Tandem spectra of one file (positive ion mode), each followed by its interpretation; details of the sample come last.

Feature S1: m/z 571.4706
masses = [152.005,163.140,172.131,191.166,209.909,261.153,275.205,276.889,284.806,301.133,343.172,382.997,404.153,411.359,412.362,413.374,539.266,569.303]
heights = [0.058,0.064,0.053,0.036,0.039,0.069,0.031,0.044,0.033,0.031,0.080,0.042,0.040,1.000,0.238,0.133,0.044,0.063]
assignment = ["","","","","","","","","","","","","","C29H47O+ (loss of C8H16O3)","","C29H49O+ (loss of C8H14O3)","",""]
Best ion formula, uncertain: C37H63O4+. (p = 0.58). Elutes at 546 s.

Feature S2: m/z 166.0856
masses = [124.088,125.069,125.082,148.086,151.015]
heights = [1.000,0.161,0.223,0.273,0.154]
Ion C9H12NO2+, likely [M+H]+ of C9H11NO2; structure open. (p = 0.73). Elutes at 548 s.
Possible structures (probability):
  25% 4-(Dimethylamino)benzoic acid, CN(C)c1ccc(C(=O)O)cc1 as [M+H]+
  3% Corbadrine, CC(N)C(O)c1ccc(O)c(O)c1 as [M+H-H2O]+
  72% none of these

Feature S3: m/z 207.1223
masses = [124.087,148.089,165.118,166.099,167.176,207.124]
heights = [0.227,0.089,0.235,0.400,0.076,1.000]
assignment = ["C6H10N3+ (loss of C4H5NO)","","","C8H12N3O+ (loss of C2H3N)","","C10H15N4O+ (precursor)"]
Best ion formula, uncertain: C10H15N4O+. This scan alone may not settle the call. (p = 0.70). Elutes at 548 s.

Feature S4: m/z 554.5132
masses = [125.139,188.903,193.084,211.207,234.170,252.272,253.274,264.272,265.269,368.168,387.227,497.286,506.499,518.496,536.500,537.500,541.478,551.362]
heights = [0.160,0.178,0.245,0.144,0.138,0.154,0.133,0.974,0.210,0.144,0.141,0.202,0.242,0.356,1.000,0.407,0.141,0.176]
Likely the lipid Cer 34:1;O3 (C34H67NO4, [M+H]+). Much of the strong signal is not assigned to this ion. Elutes at 555 s.

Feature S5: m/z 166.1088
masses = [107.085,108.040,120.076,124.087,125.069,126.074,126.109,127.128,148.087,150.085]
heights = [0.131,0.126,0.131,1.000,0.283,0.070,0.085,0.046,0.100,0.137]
assignment = ["","","","C6H10N3+ (loss of CH2N2)","","","","","",""]
Best ion formula, uncertain: C7H12N5+. This scan alone may not settle the call. (p = 0.62). Elutes at 555 s.

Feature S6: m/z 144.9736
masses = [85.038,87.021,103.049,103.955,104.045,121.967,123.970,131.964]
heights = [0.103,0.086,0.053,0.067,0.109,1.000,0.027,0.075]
Reads as inorganic or metal-containing ion. (p = 0.80). Elutes at 559 s.

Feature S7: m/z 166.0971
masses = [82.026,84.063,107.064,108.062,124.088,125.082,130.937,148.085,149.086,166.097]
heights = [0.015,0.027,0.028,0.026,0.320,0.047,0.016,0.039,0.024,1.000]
assignment = ["","","","","C6H10N3+ (loss of C2H2O)","","","","","C8H12N3O+ (precursor)"]
Ion C8H12N3O+, likely [M+H]+ of C8H11N3O; structure open. This scan alone may not settle the call. (p = 0.82). Elutes at 559 s.
Possible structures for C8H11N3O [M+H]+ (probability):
  6% N-(2,5-dimethylpyrimidin-4-yl)acetamide, CC(=O)Nc1nc(C)ncc1C (in silico)
  5% N-(2,6-dimethylpyrimidin-4-yl)acetamide, CC(=O)Nc1cc(C)nc(C)n1 (in silico)
  5% N-(4,6-dimethylpyrimidin-2-yl)acetamide, CC(=O)Nc1nc(C)cc(C)n1
  84% none of these

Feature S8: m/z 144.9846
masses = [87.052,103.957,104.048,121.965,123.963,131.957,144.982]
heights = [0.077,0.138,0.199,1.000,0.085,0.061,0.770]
Reads as inorganic or metal-containing ion. This scan alone may not settle the call. (p = 0.63). Elutes at 568 s.

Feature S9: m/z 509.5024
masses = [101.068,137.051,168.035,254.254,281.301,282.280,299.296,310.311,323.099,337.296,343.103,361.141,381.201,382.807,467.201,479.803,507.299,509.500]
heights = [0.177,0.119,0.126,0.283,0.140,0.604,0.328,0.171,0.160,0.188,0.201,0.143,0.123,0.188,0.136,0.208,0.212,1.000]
The ion is C32H65N2O2+. This scan alone may not settle the call. Elutes at 571 s.

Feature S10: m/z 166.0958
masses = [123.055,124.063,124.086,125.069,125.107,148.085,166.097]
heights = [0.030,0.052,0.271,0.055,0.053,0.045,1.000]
assignment = ["C6H7N2O+ (loss of C2H5N)","C6H8N2O+•","C6H10N3+ (loss of C2H2O)","","","","C8H12N3O+ (precursor)"]
Ion C8H12N3O+, likely [M+H]+ of C8H11N3O; structure open. (p = 0.86). Elutes at 585 s.
Possible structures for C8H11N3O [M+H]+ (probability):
  8% CC(=O)Nc1ccc(C)c(N)n1 (in silico)
  4% CC(=O)Nc1cc(C)cc(N)n1 (in silico)
  3% CC(=O)Nc1nc(N)ccc1C (in silico)
  85% none of these

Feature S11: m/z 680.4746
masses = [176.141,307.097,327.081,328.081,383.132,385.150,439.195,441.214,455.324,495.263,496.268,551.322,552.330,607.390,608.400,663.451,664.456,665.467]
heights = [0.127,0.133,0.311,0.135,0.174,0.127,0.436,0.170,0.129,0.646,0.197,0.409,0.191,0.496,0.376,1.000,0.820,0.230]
assignment = ["","","","","","","","","C26H48O4P+","C30H40O4P+ (loss of C12H27N)","","","","C38H56O4P+ (loss of C4H11N)","C38H57O4P+•","C42H64O4P+ (loss of NH3)","C42H65O4P+•",""]
[M+NH4]+ of C42H63O4P, probably Tris(2,4-di-tert-butylphenyl)phosphate, CC(C)(C)c1ccc(OP(=O)(Oc2ccc(C(C)(C)C)cc2C(C)(C)C)Oc2ccc(C(C)(C)C)cc2C(C)(C)C)c(C(C)(C)C)c1. Likely class: Organic phosphoric acids and derivatives. (p = 0.76). Elutes at 591 s.
Possible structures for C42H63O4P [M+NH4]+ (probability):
  76% Tris(2,4-di-tert-butylphenyl)phosphate, CC(C)(C)c1ccc(OP(=O)(Oc2ccc(C(C)(C)C)cc2C(C)(C)C)Oc2ccc(C(C)(C)C)cc2C(C)(C)C)c(C(C)(C)C)c1
  24% none of these

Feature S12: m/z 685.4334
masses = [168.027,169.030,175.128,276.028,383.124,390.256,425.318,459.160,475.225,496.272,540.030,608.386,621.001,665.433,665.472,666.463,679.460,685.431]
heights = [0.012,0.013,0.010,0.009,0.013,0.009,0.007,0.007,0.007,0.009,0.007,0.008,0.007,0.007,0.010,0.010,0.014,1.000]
The ion is C42H63NaO4P+. This ion alone may not settle the call. Elutes at 591 s.

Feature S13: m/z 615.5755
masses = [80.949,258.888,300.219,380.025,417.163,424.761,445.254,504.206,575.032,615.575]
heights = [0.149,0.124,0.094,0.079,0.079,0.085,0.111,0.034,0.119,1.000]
Best ion formula, uncertain: C38H76N2NaO2+. This ion alone may not settle the call. Elutes at 594 s.

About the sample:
Species: Homo sapiens
MS platform: maXis
Preparation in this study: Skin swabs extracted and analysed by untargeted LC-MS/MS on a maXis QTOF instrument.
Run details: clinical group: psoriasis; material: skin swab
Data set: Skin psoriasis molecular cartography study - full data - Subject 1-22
Tags: Skin, Psoriasis
